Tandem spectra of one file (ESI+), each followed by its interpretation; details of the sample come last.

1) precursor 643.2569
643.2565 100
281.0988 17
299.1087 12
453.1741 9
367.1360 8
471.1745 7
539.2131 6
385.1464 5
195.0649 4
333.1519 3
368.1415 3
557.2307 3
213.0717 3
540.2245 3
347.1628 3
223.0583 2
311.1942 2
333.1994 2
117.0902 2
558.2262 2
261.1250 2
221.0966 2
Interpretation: Ion formula probably C28H44NaO15+. Estimated probability 0.62. tR 283 s.
Annotated peaks: 643.2565: C28H44NaO15+ precursor; 539.2131: C26H35O12+; 299.1087: C12H20NaO7+; 281.0988: C12H18NaO6+; 221.0966: C16H13O+; 213.0717: C8H14NaO5+; 195.0649: C10H11O4+; 117.0902: C6H13O2+

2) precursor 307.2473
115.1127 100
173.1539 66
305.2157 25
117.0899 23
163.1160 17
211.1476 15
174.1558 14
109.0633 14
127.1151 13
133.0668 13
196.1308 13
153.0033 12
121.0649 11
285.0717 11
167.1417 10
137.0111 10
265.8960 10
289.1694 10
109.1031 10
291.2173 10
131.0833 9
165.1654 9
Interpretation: Ion formula probably C16H35O5+. tR 290 s.

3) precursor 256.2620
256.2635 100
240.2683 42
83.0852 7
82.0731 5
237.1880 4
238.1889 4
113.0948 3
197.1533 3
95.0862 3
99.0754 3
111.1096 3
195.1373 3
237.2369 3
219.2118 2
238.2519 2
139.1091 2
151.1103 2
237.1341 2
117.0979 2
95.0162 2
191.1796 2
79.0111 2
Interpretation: Ion formula probably C16H34NO+. This scan alone may not settle the call. tR 293 s.

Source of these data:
Acquired on: maXis
Study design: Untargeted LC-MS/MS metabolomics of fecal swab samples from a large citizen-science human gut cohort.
This injection: run type: blank
Project: AmericanGut3K dataset
Repository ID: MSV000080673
